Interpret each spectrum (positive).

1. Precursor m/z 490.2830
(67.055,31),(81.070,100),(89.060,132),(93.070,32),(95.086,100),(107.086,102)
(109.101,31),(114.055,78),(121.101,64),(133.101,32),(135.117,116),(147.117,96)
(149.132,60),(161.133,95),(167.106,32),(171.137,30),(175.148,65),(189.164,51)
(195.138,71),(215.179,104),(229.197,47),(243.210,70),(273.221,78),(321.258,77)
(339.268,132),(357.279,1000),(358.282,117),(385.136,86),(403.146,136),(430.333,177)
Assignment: The ion is C24H44NO7S+. It comes off at 4.8 min.

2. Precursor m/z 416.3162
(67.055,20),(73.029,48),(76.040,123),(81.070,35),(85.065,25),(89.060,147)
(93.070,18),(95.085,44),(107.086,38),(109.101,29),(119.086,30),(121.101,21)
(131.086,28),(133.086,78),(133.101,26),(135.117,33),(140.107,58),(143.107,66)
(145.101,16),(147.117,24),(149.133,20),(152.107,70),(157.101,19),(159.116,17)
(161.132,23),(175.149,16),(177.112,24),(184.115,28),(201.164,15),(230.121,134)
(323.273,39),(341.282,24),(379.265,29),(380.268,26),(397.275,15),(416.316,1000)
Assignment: Ion C26H42NO3+, likely [M+H]+ of C26H41NO3; structure open. Class: Steroids and steroid derivatives. It comes off at 4.7 min.
Annotated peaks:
- 67.055 C5H7+
- 73.029 C3H5O2+
- 76.040 C2H6NO2+
- 81.070 C6H9+
- 85.065 C5H9O+
- 93.070 C7H9+
- 95.085 C7H11+
- 107.086 C8H11+
- 109.101 C8H13+
- 119.086 C9H11+
- 121.101 C9H13+
- 131.086 C10H11+
- 135.117 C10H15+
- 140.107 C8H14NO+
- 143.107 C8H15O2+
- 145.101 C11H13+
- 147.117 C11H15+
- 149.133 C11H17+
- 152.107 C9H14NO+
- 157.101 C12H13+
- 159.116 C12H15+
- 161.132 C12H17+
- 175.149 C13H19+
- 201.164 C15H21+
- 323.273 C24H35+
- 416.316 precursor

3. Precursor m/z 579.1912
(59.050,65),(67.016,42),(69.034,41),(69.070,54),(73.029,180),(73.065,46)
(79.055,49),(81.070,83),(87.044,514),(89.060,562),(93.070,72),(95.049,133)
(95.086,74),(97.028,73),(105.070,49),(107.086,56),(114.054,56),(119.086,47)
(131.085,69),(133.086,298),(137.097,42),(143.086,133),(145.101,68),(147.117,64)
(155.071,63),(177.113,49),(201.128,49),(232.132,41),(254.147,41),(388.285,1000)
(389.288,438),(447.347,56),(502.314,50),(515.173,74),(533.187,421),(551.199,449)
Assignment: Losses from the precursor: CH2O2 to 533.187. Fragments with one fitting formula: 147.117 C11H15+, 145.101 C11H13+, 143.086 C11H11+, 131.085 C10H11+, 114.054 C5H8NO2+, 107.086 C8H11+, 97.028 C5H5O2+, 95.086 C7H11+, 95.049 C6H7O+, 93.070 C7H9+, 89.060 C4H9O2+, 87.044 C4H7O2+, 81.070 C6H9+, 73.029 C3H5O2+, 69.070 C5H9+, 59.050 C3H7O+. Often a marker: 89.060 (polyethylene glycol unit); isomers are possible. It comes off at 4.8 min.

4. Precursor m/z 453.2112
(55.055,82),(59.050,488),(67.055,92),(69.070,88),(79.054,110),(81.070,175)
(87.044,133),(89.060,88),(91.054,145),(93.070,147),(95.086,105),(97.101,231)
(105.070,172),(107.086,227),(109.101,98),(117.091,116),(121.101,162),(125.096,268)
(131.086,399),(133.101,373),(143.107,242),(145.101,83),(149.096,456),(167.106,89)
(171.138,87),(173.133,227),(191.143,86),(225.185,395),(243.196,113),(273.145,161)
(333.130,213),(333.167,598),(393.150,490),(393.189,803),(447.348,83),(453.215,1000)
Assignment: Losses from the precursor: C2H4O2 to 393.189. Fragments with one fitting formula: 171.138 C10H19O2+, 149.096 C10H13O+, 145.101 C11H13+, 143.107 C8H15O2+, 131.086 C10H11+, 125.096 C8H13O+, 121.101 C9H13+, 117.091 C6H13O2+, 109.101 C8H13+, 107.086 C8H11+, 105.070 C8H9+, 97.101 C7H13+, 95.086 C7H11+, 93.070 C7H9+, 91.054 C7H7+, 89.060 C4H9O2+, 87.044 C4H7O2+, 81.070 C6H9+, 79.054 C6H7+, 69.070 C5H9+, 67.055 C5H7+, 59.050 C3H7O+, 55.055 C4H7+. Often a marker: 91.054 (benzyl or tropylium); isomers are possible. It comes off at 4.8 min.

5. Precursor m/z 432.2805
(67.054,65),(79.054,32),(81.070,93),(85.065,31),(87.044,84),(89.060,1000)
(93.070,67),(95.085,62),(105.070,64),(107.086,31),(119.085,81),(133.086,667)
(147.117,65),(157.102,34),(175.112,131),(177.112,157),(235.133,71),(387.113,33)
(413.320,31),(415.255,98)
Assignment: Likely Nonaethylene glycol, OCCOCCOCCOCCOCCOCCOCCOCCOCCO or a close isomer (C18H38O10, [M+NH4]+). Class: Organooxygen compounds. It comes off at 4.8 min.
Possible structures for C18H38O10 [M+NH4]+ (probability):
- 0.43 Nonaethylene glycol, OCCOCCOCCOCCOCCOCCOCCOCCOCCO
- 0.57 other
Annotated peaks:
- 67.054 C5H7+
- 81.070 C6H9+
- 87.044 C4H7O2+
- 89.060 C4H9O2+
- 93.070 C7H9+
- 95.085 C7H11+
- 105.070 C8H9+
- 119.085 C9H11+
- 147.117 C11H15+
- 175.112 C12H15O+
- 177.112 C8H17O4+
- 235.133 C14H19O3+
- 415.255 C18H39O10+

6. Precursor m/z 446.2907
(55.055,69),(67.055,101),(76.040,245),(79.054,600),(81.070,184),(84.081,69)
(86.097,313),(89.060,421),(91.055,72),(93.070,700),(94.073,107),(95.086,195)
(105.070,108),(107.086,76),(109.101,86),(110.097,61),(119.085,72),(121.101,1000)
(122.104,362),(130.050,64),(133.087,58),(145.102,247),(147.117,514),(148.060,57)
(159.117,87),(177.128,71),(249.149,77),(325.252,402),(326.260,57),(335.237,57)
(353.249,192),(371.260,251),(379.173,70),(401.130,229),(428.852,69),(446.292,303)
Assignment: Ion C26H40NO5+, likely [M+H]+ of C26H39NO5; structure open. It comes off at 4.8 min.
Annotated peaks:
- 55.055 C4H7+
- 67.055 C5H7+
- 76.040 C2H6NO2+
- 79.054 C6H7+
- 81.070 C6H9+
- 84.081 C5H10N+
- 86.097 C5H12N+
- 91.055 C7H7+
- 93.070 C7H9+
- 95.086 C7H11+
- 105.070 C8H9+
- 107.086 C8H11+
- 109.101 C8H13+
- 110.097 C7H12N+
- 119.085 C9H11+
- 121.101 C9H13+
- 130.050 C5H8NO3+
- 145.102 C11H13+
- 147.117 C11H15+
- 148.060 C5H10NO4+
- 159.117 C12H15+
- 177.128 C12H17O+
- 249.149 C15H21O3+
- 325.252 C23H33O+
- 335.237 C24H31O+
- 353.249 C24H33O2+
- 446.292 precursor

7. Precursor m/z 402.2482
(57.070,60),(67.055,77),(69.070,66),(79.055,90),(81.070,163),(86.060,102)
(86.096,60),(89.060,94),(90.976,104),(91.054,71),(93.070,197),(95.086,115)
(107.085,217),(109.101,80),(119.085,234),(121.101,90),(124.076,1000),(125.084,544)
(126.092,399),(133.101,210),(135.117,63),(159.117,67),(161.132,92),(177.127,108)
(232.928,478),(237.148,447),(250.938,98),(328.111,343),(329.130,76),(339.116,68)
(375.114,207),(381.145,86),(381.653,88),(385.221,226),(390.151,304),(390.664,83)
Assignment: Ion formula probably C20H36NO7+. A better scan would help confirm this. It comes off at 4.8 min.
Annotated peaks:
- 57.070 C4H9+
- 67.055 C5H7+
- 69.070 C5H9+
- 79.055 C6H7+
- 81.070 C6H9+
- 89.060 C4H9O2+
- 91.054 C7H7+
- 93.070 C7H9+
- 95.086 C7H11+
- 107.085 C8H11+
- 109.101 C8H13+
- 119.085 C9H11+
- 121.101 C9H13+
- 135.117 C10H15+
- 159.117 C12H15+
- 161.132 C12H17+
- 177.127 C12H17O+
- 237.148 C14H21O3+
- 385.221 C20H33O7+

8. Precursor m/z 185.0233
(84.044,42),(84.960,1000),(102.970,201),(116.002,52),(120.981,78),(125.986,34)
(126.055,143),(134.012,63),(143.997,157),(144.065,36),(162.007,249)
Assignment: Probably not a sample metabolite as such: calcium adduct ion, CaC5H9N2O3+. It comes off at 4.8 min.

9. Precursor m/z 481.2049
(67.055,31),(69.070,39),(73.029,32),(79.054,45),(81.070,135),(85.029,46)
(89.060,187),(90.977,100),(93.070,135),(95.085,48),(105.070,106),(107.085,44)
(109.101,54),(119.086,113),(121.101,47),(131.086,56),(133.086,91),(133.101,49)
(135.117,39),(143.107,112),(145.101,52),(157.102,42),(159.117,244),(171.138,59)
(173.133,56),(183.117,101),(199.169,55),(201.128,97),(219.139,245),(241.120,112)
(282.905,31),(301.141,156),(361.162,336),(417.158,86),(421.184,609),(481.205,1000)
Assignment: Ion C22H34NaO10+, likely [M+Na]+ of C22H34O10; structure open. It comes off at 4.8 min.
Annotated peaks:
- 67.055 C5H7+
- 69.070 C5H9+
- 73.029 C3H5O2+
- 79.054 C6H7+
- 81.070 C6H9+
- 85.029 C4H5O2+
- 89.060 C4H9O2+
- 93.070 C7H9+
- 95.085 C7H11+
- 105.070 C8H9+
- 107.085 C8H11+
- 109.101 C8H13+
- 119.086 C9H11+
- 121.101 C9H13+
- 131.086 C10H11+
- 135.117 C10H15+
- 143.107 C8H15O2+
- 145.101 C11H13+
- 157.102 C12H13+
- 159.117 C12H15+
- 171.138 C10H19O2+
- 173.133 C13H17+
- 183.117 C14H15+
- 199.169 C12H23O2+
- 201.128 C14H17O+
- 219.139 C14H19O2+
- 241.120 C14H18NaO2+
- 301.141 C16H22NaO4+
- 361.162 C18H26NaO6+
- 421.184 C20H30NaO8+
- 481.205 precursor

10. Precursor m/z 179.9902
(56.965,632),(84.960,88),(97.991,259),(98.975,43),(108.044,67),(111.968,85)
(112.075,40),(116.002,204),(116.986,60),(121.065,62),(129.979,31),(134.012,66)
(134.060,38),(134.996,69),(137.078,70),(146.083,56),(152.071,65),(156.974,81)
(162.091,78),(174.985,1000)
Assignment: Probably not a sample metabolite as such: calcium adduct ion, CaC5H6N3S+. It comes off at 4.8 min.

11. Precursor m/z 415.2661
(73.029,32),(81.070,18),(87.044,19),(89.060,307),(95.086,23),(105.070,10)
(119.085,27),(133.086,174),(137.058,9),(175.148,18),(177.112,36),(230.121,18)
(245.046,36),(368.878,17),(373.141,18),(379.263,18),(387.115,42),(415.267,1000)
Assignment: Fragments with one fitting formula: 119.085 C9H11+, 95.086 C7H11+, 89.060 C4H9O2+, 87.044 C4H7O2+, 81.070 C6H9+, 73.029 C3H5O2+. Often a marker: 89.060 (polyethylene glycol unit); isomers are possible. Candidate ion formulas, none certain: C20H40NaO7+ 0.20. It comes off at 4.8 min.

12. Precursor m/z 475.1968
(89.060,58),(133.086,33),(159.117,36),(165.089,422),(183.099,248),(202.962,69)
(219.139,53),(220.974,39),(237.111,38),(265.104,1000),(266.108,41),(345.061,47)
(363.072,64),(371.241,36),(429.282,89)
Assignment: Ion C20H36NaO9S+, likely [M+Na]+ of C20H36O9S; structure open. Class: Fatty Acyls. It comes off at 4.8 min.
Annotated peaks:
- 89.060 C4H9O2+
- 165.089 C8H14NaO2+
- 183.099 C8H16NaO3+
- 202.962 C4H4NaO6S+
- 219.139 C14H19O2+
- 265.104 C12H18NaO5+
- 345.061 C12H18NaO8S+
- 363.072 C12H20NaO9S+

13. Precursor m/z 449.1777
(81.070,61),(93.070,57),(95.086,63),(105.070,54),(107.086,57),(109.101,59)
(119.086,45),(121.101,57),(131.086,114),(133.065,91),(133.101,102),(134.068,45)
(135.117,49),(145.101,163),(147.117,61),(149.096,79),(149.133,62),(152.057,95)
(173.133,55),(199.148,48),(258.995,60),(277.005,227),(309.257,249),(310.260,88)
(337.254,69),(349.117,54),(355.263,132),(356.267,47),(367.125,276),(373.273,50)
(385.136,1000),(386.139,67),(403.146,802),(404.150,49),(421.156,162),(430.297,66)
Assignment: Fragments with one fitting formula: 173.133 C13H17+, 149.133 C11H17+, 149.096 C10H13O+, 147.117 C11H15+, 145.101 C11H13+, 131.086 C10H11+, 121.101 C9H13+, 109.101 C8H13+, 107.086 C8H11+, 105.070 C8H9+, 95.086 C7H11+, 93.070 C7H9+, 81.070 C6H9+. It comes off at 4.8 min.

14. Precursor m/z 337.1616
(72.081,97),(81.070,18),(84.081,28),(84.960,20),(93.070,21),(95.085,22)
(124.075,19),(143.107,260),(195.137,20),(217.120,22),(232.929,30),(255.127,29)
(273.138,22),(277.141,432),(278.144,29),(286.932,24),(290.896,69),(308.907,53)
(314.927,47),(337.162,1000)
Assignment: Ion C16H26NaO6+, likely [M+Na]+ of C16H26O6; structure open. A better scan would help confirm this. It comes off at 4.8 min.
Annotated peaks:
- 81.070 C6H9+
- 93.070 C7H9+
- 95.085 C7H11+
- 143.107 C8H15O2+
- 195.137 C12H19O2+
- 217.120 C12H18NaO2+
- 277.141 C14H22NaO4+
- 337.162 precursor

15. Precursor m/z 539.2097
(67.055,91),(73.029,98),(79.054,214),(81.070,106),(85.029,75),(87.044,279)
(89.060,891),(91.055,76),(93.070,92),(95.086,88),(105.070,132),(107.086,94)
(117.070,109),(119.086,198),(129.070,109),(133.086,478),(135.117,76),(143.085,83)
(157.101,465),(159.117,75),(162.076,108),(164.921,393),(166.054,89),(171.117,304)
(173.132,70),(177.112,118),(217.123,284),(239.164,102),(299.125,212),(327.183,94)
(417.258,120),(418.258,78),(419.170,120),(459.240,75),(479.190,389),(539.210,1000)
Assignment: Ion formula probably C24H36NaO12+. It comes off at 4.8 min.
Annotated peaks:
- 67.055 C5H7+
- 73.029 C3H5O2+
- 79.054 C6H7+
- 81.070 C6H9+
- 85.029 C4H5O2+
- 87.044 C4H7O2+
- 89.060 C4H9O2+
- 91.055 C7H7+
- 93.070 C7H9+
- 95.086 C7H11+
- 105.070 C8H9+
- 107.086 C8H11+
- 117.070 C9H9+
- 119.086 C9H11+
- 129.070 C10H9+
- 135.117 C10H15+
- 143.085 C11H11+
- 157.101 C12H13+
- 159.117 C12H15+
- 171.117 C13H15+
- 173.132 C13H17+
- 177.112 C8H17O4+
- 217.123 C14H17O2+
- 239.164 C14H23O3+
- 299.125 C16H20NaO4+
- 419.170 C22H27O8+
- 479.190 C22H32NaO10+
- 539.210 precursor

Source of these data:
Organism or sample type: Homo sapiens
MS platform: Q Exactive
Study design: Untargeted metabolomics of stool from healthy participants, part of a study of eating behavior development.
Sample: clinical group: healthy; method: C18 RP-UHPLC, Q Exactive, positive mode; extract: ethanol-water (9:1); material: stool
Study: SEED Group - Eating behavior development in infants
